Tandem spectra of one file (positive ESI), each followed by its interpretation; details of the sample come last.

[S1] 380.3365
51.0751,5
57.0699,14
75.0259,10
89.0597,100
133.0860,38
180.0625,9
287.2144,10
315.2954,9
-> [M+NH4]+ of C20H42O5; probably 3,6,9,12-Tetraoxatetracosan-1-ol, CCCCCCCCCCCCOCCOCCOCCOCCO or a near isomer. Class: Organooxygen compounds. Confidence 0.74. Retention time: 696 s.
Chance of each structure for C20H42O5 [M+NH4]+: 0.74 3,6,9,12-Tetraoxatetracosan-1-ol, CCCCCCCCCCCCOCCOCCOCCOCCO; 0.05 2-[2-[2-[2-(5-methylundecoxy)ethoxy]ethoxy]ethoxy]ethanol, CCCCCCC(C)CCCCOCCOCCOCCOCCO; 0.21 none of these
Peak assignments: m/z 57.0699 C4H9+

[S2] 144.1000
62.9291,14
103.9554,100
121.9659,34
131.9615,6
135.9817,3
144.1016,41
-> Likely inorganic or metal-containing ion. Confidence 0.80. Retention time: 698 s.

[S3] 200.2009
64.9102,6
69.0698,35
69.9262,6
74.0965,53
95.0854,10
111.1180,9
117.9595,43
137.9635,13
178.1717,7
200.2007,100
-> C12H26NO+; most likely C12H25NO as [M+H]+. No structure assigned. Confidence 0.84. Retention time: 699 s.
Chance of each structure for C12H25NO [M+H]+: 0.16 N,N-diethyloctanamide, CCCCCCCC(=O)N(CC)CC; 0.84 none of these
Peak assignments: m/z 69.0698 C5H9+ loss of C7H17NO; m/z 74.0965 C4H12N+ loss of C8H14O; m/z 95.0854 C7H11+ loss of C5H15NO; m/z 111.1180 C8H15+ loss of C4H11NO; m/z 200.2007 precursor

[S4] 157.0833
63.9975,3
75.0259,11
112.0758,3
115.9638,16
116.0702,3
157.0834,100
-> Ion formula probably C6H14NaO3+. This ion alone may not settle the call. Retention time: 700 s.

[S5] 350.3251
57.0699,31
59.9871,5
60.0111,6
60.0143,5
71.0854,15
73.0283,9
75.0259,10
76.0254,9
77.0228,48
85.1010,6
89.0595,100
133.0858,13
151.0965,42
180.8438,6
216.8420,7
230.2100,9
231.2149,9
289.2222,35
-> Tentatively 2-[2-(2-tridecoxyethoxy)ethoxy]ethanol, CCCCCCCCCCCCCOCCOCCOCCO or a related isomer (C19H40O4, [M+NH4]+). Confidence 0.65. Retention time: 701 s.
Chance of each structure for C19H40O4 [M+NH4]+: 0.65 2-[2-(2-tridecoxyethoxy)ethoxy]ethanol, CCCCCCCCCCCCCOCCOCCOCCO; 0.04 2-[2-[2-(11-methyldodecoxy)ethoxy]ethoxy]ethanol, CC(C)CCCCCCCCCCOCCOCCOCCO; 0.31 none of these
Peak assignments: m/z 57.0699 C4H9+; m/z 71.0854 C5H11+; m/z 73.0283 C3H5O2+; m/z 77.0228 C2H5O3+; m/z 85.1010 C6H13+; m/z 151.0965 C6H15O4+ loss of C13H29N

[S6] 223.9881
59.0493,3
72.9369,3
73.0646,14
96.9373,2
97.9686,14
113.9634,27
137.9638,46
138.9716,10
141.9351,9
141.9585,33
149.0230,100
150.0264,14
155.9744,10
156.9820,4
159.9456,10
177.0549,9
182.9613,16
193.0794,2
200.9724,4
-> Likely inorganic or metal-containing ion. Confidence 0.80. Retention time: 701 s.

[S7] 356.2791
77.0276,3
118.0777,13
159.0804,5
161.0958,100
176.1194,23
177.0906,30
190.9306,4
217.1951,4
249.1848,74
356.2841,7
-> [M+NH4]+ of C20H34O4; best candidate, uncertain: 1,4-bis(2-tert-butylperoxypropan-2-yl)benzene, CC(C)(C)OOC(C)(C)c1ccc(C(C)(C)OOC(C)(C)C)cc1. Confidence 0.56. Retention time: 701 s.
Chance of each structure for C20H34O4 [M+NH4]+: 0.56 1,4-bis(2-tert-butylperoxypropan-2-yl)benzene, CC(C)(C)OOC(C)(C)c1ccc(C(C)(C)OOC(C)(C)C)cc1; 0.44 none of these
Peak assignments: m/z 159.0804 C11H11O+ loss of C9H27NO3; m/z 161.0958 C11H13O+ loss of C9H25NO3; m/z 177.0906 C11H13O2+ loss of C9H25NO2

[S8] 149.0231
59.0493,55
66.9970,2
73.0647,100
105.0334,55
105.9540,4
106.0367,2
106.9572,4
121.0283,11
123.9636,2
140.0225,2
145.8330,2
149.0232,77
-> Ion formula C8H5O3+; adduct and structure open. This scan alone may not settle the call. Retention time: 701 s.

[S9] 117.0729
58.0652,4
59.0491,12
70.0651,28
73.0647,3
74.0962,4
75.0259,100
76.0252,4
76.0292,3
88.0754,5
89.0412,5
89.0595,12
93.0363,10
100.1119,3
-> Mass differences fit C3H6 to 75.0259. Retention time: 703 s.

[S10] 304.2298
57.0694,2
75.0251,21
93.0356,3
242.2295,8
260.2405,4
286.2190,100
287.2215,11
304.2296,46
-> Mass differences fit H2O to 286.2190. Ranked ion formulas (unconfirmed): C19H30NO2+ 0.77; C16H34NO2S+ 0.23. If right, neutral C19H29NO2, [M+H]+. Retention time: 703 s.

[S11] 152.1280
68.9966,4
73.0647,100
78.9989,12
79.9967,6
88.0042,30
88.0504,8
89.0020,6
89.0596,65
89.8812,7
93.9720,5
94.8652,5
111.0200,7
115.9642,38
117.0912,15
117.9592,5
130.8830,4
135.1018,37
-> [M+NH4]+ of C6H14O3; best candidate, uncertain: 2-(2-Ethoxyethoxy)ethanol, CCOCCOCCO. Class: Organooxygen compounds. Confidence 0.56. Retention time: 704 s.
Chance of each structure for C6H14O3 [M+NH4]+: 0.56 2-(2-Ethoxyethoxy)ethanol, CCOCCOCCO; 0.44 none of these
Peak assignments: m/z 73.0647 C4H9O+ loss of C2H9NO2; m/z 89.0596 C4H9O2+ loss of C2H9NO; m/z 117.0912 C6H13O2+ loss of H2O + NH3; m/z 135.1018 C6H15O3+ loss of NH3

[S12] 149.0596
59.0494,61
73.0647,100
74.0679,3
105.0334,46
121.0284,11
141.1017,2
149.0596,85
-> Ion formula C9H9O2+; adduct and structure open. Retention time: 704 s.

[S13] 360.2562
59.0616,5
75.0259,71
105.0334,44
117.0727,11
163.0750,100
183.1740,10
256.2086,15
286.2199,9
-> Ion formula probably C19H38NO3S+. This scan alone may not settle the call. Confidence 0.83. Retention time: 705 s.
Peak assignments: m/z 75.0259 C3H7S+; m/z 105.0334 C7H5O+; m/z 117.0727 C6H13S+; m/z 163.0750 C10H11O2+ loss of C9H27NOS; m/z 183.1740 C12H23O+ loss of C7H15NO2S; m/z 256.2086 C15H30NS+ loss of C4H8O3; m/z 286.2199 C16H32NOS+ loss of C3H6O2

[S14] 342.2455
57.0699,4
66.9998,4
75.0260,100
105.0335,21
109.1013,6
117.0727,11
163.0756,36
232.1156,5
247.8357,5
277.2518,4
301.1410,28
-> Ranked ion formulas (unconfirmed): C19H36NO2S+ 0.67. If right, neutral C19H35NO2S, [M+H]+. Under C19H36NO2S+: assigned ions: 277.2518 C19H33O+, 163.0756 C10H11O2+, 117.0727 C6H13S+, 109.1013 C8H13+, 105.0335 C7H5O+, 75.0260 C3H7S+, 57.0699 C4H9+. Retention time: 706 s.

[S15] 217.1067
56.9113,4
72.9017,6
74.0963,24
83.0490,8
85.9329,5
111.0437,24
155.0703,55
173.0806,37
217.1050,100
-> [M+H]+ of C10H16O5; best candidate, uncertain: Lactone G (AA-DEG), O=C1CCCCC(=O)OCCOCCO1. This scan alone may not settle the call. Confidence 0.59. Retention time: 707 s.
Chance of each structure: 0.59 Lactone G (AA-DEG), O=C1CCCCC(=O)OCCOCCO1 as [M+H]+; 0.06 bis(2-hydroxyethyl) hexanedioate, O=C(CCCCC(=O)OCCO)OCCO as [M+H-H2O]+; 0.05 6-[2-(2-hydroxyethoxy)ethoxy]-6-oxohexanoic acid, O=C(O)CCCCC(=O)OCCOCCO as [M+H-H2O]+; 0.30 none of these
Peak assignments: m/z 83.0490 C5H7O+ loss of C5H10O4; m/z 111.0437 C6H7O2+ loss of C4H10O3; m/z 155.0703 C8H11O3+ loss of C2H6O2; m/z 173.0806 C8H13O4+ loss of C2H4O; m/z 217.1050 precursor

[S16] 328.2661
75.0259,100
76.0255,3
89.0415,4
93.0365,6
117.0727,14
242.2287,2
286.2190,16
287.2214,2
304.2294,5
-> Mass differences fit C3H6 to 286.2190. Ranked ion formulas (unconfirmed): C19H38NOS+ 0.25. Retention time: 708 s.

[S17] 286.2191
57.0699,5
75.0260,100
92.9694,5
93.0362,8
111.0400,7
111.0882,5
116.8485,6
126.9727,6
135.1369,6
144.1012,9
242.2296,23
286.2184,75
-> Mass differences fit CO2 to 242.2296. Small ions: 57.0699 C4H9+. Ranked ion formulas (unconfirmed): C16H32NOS+ 0.25. Retention time: 709 s.

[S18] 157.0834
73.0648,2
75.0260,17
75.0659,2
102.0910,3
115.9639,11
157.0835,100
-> Ion formula C6H14NaO3+; adduct and structure open. This ion alone may not settle the call. Retention time: 711 s.

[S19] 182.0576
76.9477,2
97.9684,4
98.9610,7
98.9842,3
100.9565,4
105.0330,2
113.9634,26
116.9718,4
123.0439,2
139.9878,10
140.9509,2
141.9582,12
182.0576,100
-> Likely inorganic or metal-containing ion. Confidence 0.80. Retention time: 711 s.

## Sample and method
Listed for the study as a whole: Bacteria, Fungi
Mass spectrometer: Q Exactive Plus
Sample metadata: material: wood shavings extract; method: reverse phase LC-MS/MS, Q Exactive Plus; extract: 50% methanol soak
Project: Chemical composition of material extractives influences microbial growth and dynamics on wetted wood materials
